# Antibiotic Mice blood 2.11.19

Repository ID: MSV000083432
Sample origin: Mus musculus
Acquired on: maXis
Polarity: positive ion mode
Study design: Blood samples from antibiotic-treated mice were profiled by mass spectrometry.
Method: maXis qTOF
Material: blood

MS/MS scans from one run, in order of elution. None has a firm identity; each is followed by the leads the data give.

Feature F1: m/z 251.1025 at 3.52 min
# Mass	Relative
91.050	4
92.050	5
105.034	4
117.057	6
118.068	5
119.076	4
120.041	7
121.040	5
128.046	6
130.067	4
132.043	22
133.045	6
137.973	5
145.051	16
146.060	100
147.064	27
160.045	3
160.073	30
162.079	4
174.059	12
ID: Ranked ion formulas (unconfirmed): C12H15N2O4+ 0.70. The first would be C12H14N2O4 as [M+H]+. If C12H15N2O4+: fragments: 146.060 C9H8NO+, 121.040 C6H5N2O+, 92.050 C6H6N+, 91.050 C2H7N2O2+.

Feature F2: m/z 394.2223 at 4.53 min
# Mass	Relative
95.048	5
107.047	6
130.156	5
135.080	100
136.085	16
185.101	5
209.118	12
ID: Likely Bisphenol A bis(2,3-dihydroxypropyl) ether, CC(C)(c1ccc(OCC(O)CO)cc1)c1ccc(OCC(O)CO)cc1 (C21H28O6, [M+NH4]+). Class: Benzene and substituted derivatives.
Ranked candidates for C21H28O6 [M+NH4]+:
- 79% Bisphenol A bis(2,3-dihydroxypropyl) ether, CC(C)(c1ccc(OCC(O)CO)cc1)c1ccc(OCC(O)CO)cc1
- 21% none of these
Fragment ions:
- 209.118: C12H17O3+ (piece *C(C)(C)c1ccc(OCC(O)CO)cc1)
- 135.080: C9H11O+
- 95.048: C6H7O+

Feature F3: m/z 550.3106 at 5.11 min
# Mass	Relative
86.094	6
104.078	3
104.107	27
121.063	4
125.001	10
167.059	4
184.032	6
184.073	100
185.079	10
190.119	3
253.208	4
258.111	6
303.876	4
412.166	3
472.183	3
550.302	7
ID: Likely formula C26H48NO9P ([M+H]+, ion C26H49NO9P+).
Fragment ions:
- 125.001: C2H6O4P+
- 121.063: C8H9O+
- 104.107: C5H14NO+

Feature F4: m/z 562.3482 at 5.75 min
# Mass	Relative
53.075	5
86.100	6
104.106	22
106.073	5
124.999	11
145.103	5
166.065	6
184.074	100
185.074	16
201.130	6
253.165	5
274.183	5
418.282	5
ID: Probably PC 20:2, C28H52NO8P, as [M+H]+.
Fragment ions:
- 166.065: C12H8N+
- 124.999: C2H6O4P+
- 104.106: C5H14NO+

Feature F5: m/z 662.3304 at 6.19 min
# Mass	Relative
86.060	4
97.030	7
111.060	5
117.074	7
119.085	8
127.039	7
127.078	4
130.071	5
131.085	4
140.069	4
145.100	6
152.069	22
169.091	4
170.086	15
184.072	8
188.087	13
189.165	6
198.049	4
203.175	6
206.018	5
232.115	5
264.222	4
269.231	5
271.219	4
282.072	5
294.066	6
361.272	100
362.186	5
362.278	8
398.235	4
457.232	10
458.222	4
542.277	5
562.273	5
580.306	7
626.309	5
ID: Likely formula C29H54NO12P ([M+Na]+, ion C29H54NNaO12P+). This ion alone may not settle the call.
Fragment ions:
- 398.235: C17H36NO9+
- 232.115: C8H19NNaO5+
- 206.018: C4H10NNaO5P+
- 189.165: C14H21+
- 152.069: C6H11NNaO2+
- 145.100: C11H13+
- 131.085: C10H11+
- 127.039: C6H7O3+
- 119.085: C9H11+
- 86.060: C4H8NO+

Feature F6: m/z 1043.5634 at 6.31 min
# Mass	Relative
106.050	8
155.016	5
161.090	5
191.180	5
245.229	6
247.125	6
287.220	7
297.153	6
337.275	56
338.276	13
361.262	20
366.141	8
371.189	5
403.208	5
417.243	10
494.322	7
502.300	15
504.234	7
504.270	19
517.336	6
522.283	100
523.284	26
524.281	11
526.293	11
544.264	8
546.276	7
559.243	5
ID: Best ion formula, uncertain: C48H89N2O18P2+. This ion alone may not settle the call. Some main peaks are unassigned, so the spectrum may be mixed.

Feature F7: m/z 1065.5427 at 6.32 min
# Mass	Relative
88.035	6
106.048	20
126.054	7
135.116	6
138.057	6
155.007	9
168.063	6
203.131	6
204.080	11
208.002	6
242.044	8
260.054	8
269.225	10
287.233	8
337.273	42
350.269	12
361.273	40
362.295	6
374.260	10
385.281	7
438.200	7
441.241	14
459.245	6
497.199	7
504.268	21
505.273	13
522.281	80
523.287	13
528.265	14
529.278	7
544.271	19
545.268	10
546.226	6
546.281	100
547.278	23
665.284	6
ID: Ion formula C48H88N2NaO18P2+; adduct and structure open. This ion alone may not settle the call. Some main peaks are unassigned, so the spectrum may be mixed.

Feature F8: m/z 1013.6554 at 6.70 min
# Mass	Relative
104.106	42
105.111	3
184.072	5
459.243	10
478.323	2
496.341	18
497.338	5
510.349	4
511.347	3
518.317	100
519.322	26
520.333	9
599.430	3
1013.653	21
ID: Best ion formula, uncertain: C48H100N2NaO14P2+.
Fragment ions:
- 104.106: C5H14NO+
